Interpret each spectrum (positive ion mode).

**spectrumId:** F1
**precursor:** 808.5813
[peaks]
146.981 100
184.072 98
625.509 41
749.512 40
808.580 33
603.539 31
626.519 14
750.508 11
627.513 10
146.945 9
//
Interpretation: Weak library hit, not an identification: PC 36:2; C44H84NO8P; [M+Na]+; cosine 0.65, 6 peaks. Formula: undetermined. tR 11.3 min.

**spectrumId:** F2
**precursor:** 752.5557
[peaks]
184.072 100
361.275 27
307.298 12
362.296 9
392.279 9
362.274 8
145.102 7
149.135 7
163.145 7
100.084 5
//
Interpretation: Ion formula probably C43H79NO7P+. Estimated probability 0.71. tR 7.5 min.
Peaks: m/z 145.102 C11H13+ | m/z 307.298 C21H39O+ | m/z 392.279 C23H38NO4+

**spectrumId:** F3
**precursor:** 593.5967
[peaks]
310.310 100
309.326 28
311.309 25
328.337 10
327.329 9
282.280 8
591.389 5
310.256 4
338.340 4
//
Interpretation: Tentatively CCCCCCCCCCCCCCCCCC(=O)NCCNC(=O)CCCCCCCCCCCCCCCCC or a related isomer (C38H76N2O2, [M+H]+). Estimated probability 0.52. tR 10.2 min.
Peaks: m/z 282.280 C18H36NO+ | m/z 309.326 C20H41N2+ | m/z 310.310 C20H40NO+ | m/z 338.340 C22H44NO+
Structure candidates for C38H76N2O2 [M+H]+, most likely first: CCCCCCCCCCCCCCCCCC(=O)NCCNC(=O)CCCCCCCCCCCCCCCCC 44% | other 56%

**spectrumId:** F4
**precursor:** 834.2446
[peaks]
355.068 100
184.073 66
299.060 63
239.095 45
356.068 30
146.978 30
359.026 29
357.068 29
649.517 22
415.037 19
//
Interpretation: Likely siloxane background ion. A better scan would help confirm this. Estimated probability 0.93. tR 10.2 min.

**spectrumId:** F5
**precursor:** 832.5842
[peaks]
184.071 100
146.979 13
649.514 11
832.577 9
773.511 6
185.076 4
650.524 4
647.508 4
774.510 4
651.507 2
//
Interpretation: Ion formula probably C46H84NNaO8P+. Estimated probability 0.61. tR 9.5 min.
Peaks: m/z 773.511 C43H75NaO8P+ loss of C3H9N | m/z 832.577 C46H84NNaO8P+ (precursor)

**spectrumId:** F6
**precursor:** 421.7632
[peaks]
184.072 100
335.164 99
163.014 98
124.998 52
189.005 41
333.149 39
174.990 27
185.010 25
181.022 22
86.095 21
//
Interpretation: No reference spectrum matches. Formula: undetermined. By mass alone: 86.095 C5H12N+. tR 12.2 min.

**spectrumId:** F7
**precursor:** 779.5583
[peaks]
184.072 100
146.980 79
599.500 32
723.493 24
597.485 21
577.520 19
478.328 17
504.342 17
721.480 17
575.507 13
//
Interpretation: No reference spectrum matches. Formula: undetermined. Neutral losses: C4H8 to 723.493. tR 7.0 min.

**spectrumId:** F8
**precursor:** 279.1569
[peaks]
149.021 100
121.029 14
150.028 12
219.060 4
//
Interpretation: Composition C16H23O4+; not identified further. A better scan would help confirm this. Much of the strong signal is not assigned to this ion. tR 6.8 min.

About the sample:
Organism or sample type: Homo sapiens
Mass spectrometer: maXis
Study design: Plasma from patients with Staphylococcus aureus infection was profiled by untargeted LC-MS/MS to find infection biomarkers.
Material: plasma
Project: S aureus infection biomarkers
